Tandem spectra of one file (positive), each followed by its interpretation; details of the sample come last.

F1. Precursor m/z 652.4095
89.0574 20
131.0706 8 C6H11O3+
133.0855 100 C6H13O3+
134.0895 7
177.1124 26 C8H17O4+
178.1157 10
181.0508 6
203.1008 5
219.1101 4
221.1315 9 C17H17+
223.1530 6 C10H23O5+
249.0735 4
266.1706 5
307.1559 8
331.0490 4 C9H15O13+
337.1069 40
338.1058 13 C12H20NO10+
391.0913 4
416.9305 4
447.3903 4
635.3823 15 C28H59O15+ (NH3 lost)
636.3919 4
637.3939 4
652.4107 12 precursor
-> [M+NH4]+ of C28H58O15; best candidate, uncertain: HO-PEG14-OH, OCCOCCOCCOCCOCCOCCOCCOCCOCCOCCOCCOCCOCCOCCO. Class: Organooxygen compounds. Confidence 0.56. It comes off at 219 s.
Structure candidates for C28H58O15 [M+NH4]+, most likely first: HO-PEG14-OH, OCCOCCOCCOCCOCCOCCOCCOCCOCCOCCOCCOCCOCCOCCO 0.56; not listed 0.44

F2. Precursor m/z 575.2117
101.0597 6 C5H9O2+
127.0722 7 C5H12NaO2+
149.0565 8 C7H10NaO2+
151.0827 7
155.0781 6
183.1018 7 C10H15O3+
194.1003 7
205.0435 7
220.0870 6 C16H12O+•
246.0470 7
249.1136 6
275.0797 8
287.0507 8 C13H12NaO6+
310.0410 7
319.1052 6
331.1519 7
337.1021 25 C18H18NaO5+
337.2118 6 C21H30NaO2+
365.1342 50 C20H22NaO5+
365.1930 7
380.1474 8 C19H24O8+•
398.0600 7
400.1407 6
432.0603 6
436.9342 7
531.1750 6
572.2570 6
575.2056 100 precursor
-> Best ion formula, uncertain: C27H36NaO12+. This scan alone may not settle the call. Confidence 0.74. It comes off at 216 s.

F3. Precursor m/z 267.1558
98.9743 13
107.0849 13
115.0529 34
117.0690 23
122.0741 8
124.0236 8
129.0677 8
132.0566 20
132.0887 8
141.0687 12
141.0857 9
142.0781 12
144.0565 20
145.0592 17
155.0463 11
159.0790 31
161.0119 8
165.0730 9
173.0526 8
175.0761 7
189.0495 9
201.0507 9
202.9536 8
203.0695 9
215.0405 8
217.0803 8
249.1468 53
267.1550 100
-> Best ion formula, uncertain: C13H24NaO4+. This scan alone may not settle the call. It comes off at 218 s.

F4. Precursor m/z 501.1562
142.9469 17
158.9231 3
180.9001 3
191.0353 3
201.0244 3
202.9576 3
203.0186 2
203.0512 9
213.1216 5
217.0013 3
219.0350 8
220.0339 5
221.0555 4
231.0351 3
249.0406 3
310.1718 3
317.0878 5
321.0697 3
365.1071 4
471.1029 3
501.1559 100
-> Best ion formula, uncertain: C20H30NaO13+. This scan alone may not settle the call. It comes off at 18 s.

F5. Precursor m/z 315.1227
79.0435 7
91.0908 7
105.0337 83 C7H5O+
115.0389 9 C5H7O3+
123.0408 8
134.0092 6
136.0432 6
142.9591 7
146.0733 7
149.0594 100 C9H9O2+ (C9H10O3 lost)
149.0959 7 C10H13O+ (C8H6O4 lost)
150.0636 10
150.0855 9
166.0621 6
167.0305 6
176.8988 7
178.0146 7
179.0340 8 C9H7O4+ (C9H12O lost)
181.0842 6
188.9670 6
191.0350 6
197.0031 7
199.0446 7
205.0401 7
215.1010 7
269.1619 6
273.0752 8 C15H13O5+ (C3H6 lost)
296.1471 7
-> [M+H]+ of C18H18O5; probably Diethylene glycol dibenzoate, O=C(OCCOCCOC(=O)c1ccccc1)c1ccccc1 or a near isomer. Confidence 0.74. It comes off at 180 s.
Structure candidates for C18H18O5 [M+H]+, most likely first: Diethylene glycol dibenzoate, O=C(OCCOCCOC(=O)c1ccccc1)c1ccccc1 0.43; not listed 0.57

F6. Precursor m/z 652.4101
87.0441 12 C4H7O2+
89.0586 38 C4H9O2+
131.0457 8
133.0854 96 C6H13O3+
160.0460 26
171.0881 8
177.1119 46 C8H17O4+
178.1133 18
185.1149 10
230.0897 11
246.0912 9 C17H12NO+
249.1074 12
265.1693 13
267.1491 10
279.1422 8 C12H23O7+
283.1739 12 C12H27O7+
309.1837 12 C21H25O2+
325.1967 13
337.1015 100
338.1106 27
342.0936 8
426.1027 11
456.0070 8
472.1224 9
635.3819 35 C28H59O15+ (NH3 lost)
636.3814 20 C27H58NO15+ (CH4 lost)
637.4044 9
652.4119 19 precursor
-> The ion is C28H62NO15+. Class: Organooxygen compounds. Confidence 0.97. It comes off at 221 s.

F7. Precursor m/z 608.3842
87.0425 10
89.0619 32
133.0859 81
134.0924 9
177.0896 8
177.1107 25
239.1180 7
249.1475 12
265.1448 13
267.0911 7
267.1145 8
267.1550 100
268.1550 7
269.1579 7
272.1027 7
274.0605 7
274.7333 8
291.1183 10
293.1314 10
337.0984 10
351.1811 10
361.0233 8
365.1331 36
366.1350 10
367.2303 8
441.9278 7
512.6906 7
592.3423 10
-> The ion is C26H58NO14+. This scan alone may not settle the call. Much of the strong signal is not assigned to this ion. It comes off at 216 s.

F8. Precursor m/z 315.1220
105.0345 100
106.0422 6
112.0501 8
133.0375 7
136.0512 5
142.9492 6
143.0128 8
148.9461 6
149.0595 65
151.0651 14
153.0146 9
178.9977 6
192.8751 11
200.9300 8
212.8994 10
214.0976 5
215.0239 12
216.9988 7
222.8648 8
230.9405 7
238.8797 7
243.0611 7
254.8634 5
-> Best ion formula, uncertain: C18H19O5+. It comes off at 68 s.

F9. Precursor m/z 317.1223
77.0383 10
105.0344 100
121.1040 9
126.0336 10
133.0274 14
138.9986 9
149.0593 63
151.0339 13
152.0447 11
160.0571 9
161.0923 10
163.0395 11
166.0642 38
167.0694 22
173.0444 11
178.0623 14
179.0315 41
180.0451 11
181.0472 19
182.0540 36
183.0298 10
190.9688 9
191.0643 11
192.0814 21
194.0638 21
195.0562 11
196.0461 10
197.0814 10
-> By mass alone: 152.0447 C6H6N3O2+, 77.0383 C6H5+. No confident formula. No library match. It comes off at 185 s.

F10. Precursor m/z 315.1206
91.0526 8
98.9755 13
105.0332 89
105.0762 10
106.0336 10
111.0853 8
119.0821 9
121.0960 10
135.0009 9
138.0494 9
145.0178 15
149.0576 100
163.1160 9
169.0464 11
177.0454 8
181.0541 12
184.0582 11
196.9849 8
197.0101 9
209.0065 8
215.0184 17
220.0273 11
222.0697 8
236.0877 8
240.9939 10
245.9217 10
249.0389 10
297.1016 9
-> Best ion formula, uncertain: C18H19O5+. Much of the strong signal is not assigned to this ion. It comes off at 225 s.

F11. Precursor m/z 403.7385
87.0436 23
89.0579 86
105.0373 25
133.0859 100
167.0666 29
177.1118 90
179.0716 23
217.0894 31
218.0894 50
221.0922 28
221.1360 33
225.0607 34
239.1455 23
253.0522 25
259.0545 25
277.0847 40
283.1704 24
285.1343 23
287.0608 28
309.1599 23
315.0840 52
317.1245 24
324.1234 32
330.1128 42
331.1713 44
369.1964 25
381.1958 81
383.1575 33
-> By mass alone: 133.0859 C6H13O3+, 87.0436 C4H7O2+. Commonly read as 133.0859 (polyethylene glycol unit), though other structures fit. No confident formula. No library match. It comes off at 230 s.

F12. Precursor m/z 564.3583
86.0963 10
89.0593 100 C4H9O2+ from *CCOCCO
123.0403 13
133.0860 74 C6H13O3+ from *CCOCCOCCO
134.0911 10
177.1123 23 C8H17O4+ from *CCOCCOCCOCCO
178.1249 14
189.0377 10
195.0626 11
221.1366 13 C10H21O5+ from *CCOCCOCCOCCOCCO
235.0838 15 C12H13NO4+•
249.0676 29
249.1014 15
255.0339 12 C7H11O10+
262.1020 12
265.1463 12 C18H19NO+•
283.1482 12 C22H19+
313.0273 10
327.1554 10
329.1268 12
337.1041 77
337.1544 11
338.1046 21
355.1749 10
365.1360 10
366.1404 10
547.3273 12
548.3260 11 C23H50NO13+ (CH4 lost)
-> [M+NH4]+ of C24H50O13, probably dodecaethylene glycol, OCCOCCOCCOCCOCCOCCOCCOCCOCCOCCOCCOCCO. This scan alone may not settle the call. Confidence 0.79. It comes off at 212 s.
Structure candidates for C24H50O13 [M+NH4]+, most likely first: dodecaethylene glycol, OCCOCCOCCOCCOCCOCCOCCOCCOCCOCCOCCOCCO 0.79; COC(COCCOCCOCCOCCOCCOCCOCCOCCOCCOCCO)OC 0.04; not listed 0.17

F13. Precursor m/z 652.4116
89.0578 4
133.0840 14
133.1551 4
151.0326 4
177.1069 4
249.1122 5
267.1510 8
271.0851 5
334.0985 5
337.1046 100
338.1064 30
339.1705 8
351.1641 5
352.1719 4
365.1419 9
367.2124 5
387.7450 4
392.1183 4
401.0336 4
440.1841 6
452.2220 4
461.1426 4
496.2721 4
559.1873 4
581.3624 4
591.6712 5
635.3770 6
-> Best ion formula, uncertain: C28H62NO15+. This scan alone may not settle the call. It comes off at 214 s.

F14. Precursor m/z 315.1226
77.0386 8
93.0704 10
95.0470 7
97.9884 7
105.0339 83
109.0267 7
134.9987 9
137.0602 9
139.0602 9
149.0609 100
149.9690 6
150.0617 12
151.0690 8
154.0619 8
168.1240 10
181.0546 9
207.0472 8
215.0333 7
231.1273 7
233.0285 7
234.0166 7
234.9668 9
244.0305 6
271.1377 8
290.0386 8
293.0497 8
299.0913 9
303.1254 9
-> The ion is C18H19O5+. It comes off at 193 s.

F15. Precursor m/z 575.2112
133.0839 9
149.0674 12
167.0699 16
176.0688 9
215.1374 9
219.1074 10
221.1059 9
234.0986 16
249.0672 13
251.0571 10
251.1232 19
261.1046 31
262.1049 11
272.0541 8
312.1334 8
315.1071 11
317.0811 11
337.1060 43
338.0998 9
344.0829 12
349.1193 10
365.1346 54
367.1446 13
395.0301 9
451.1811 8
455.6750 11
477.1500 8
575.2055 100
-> Best ion formula, uncertain: C27H36NaO12+. This scan alone may not settle the call. It comes off at 214 s.

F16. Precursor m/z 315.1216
105.0333 100 C7H5O+
105.0833 10
106.0385 16
118.0158 7
120.0414 11
139.0376 9 C7H7O3+ (C11H12O2 lost)
149.0361 10
149.0594 68 C9H9O2+ (C9H10O3 lost)
150.0603 19
158.9707 5
161.9928 6
179.0056 9
180.0038 7
181.0597 8
185.0569 5
197.0082 6
200.0674 6
202.0834 6
204.0196 5
213.0606 9
216.9994 8
220.8786 6
238.9529 8
244.9946 6
255.1051 6
267.0469 6
276.9356 6
301.0008 6
-> [M+H]+ of C18H18O5; probably Diethylene glycol dibenzoate, O=C(OCCOCCOC(=O)c1ccccc1)c1ccccc1 or a near isomer. Class: Benzene and substituted derivatives. Confidence 0.74. It comes off at 161 s.
Structure candidates for C18H18O5 [M+H]+, most likely first: Diethylene glycol dibenzoate, O=C(OCCOCCOC(=O)c1ccccc1)c1ccccc1 0.49; 2-[2-(2-benzoyloxyethoxy)ethyl]benzoic acid, O=C(OCCOCCc1ccccc1C(=O)O)c1ccccc1 0.06; not listed 0.45

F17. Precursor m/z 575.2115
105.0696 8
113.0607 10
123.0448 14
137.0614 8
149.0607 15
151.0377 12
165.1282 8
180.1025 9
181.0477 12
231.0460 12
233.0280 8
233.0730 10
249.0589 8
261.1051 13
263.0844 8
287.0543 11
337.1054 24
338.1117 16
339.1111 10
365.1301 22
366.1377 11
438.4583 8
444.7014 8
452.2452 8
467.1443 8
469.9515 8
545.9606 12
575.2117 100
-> Best ion formula, uncertain: C27H36NaO12+. This scan alone may not settle the call. It comes off at 210 s.

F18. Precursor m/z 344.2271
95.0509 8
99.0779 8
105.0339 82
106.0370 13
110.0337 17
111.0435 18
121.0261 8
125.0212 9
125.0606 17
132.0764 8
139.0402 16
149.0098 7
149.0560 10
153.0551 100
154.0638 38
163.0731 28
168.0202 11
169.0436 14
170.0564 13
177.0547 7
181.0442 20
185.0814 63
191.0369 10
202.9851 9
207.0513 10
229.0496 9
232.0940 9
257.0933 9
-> Best ion formula, uncertain: C14H34NO8+. This scan alone may not settle the call. It comes off at 182 s.

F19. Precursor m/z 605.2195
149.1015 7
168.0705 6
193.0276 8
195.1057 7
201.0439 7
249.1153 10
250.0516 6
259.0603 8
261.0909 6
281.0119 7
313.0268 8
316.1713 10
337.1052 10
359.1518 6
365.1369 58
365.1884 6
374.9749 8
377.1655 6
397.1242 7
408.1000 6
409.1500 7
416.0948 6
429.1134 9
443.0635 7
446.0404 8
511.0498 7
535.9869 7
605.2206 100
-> Best ion formula, uncertain: C28H38NaO13+. This scan alone may not settle the call. It comes off at 205 s.

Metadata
Organism or sample type: Homo sapiens
MS platform: maXis
Study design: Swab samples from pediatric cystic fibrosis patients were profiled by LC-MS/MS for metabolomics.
Method: maXis LC-MS/MS
Clinical group: pediatric cystic fibrosis
Dataset: Pediatric CF samples
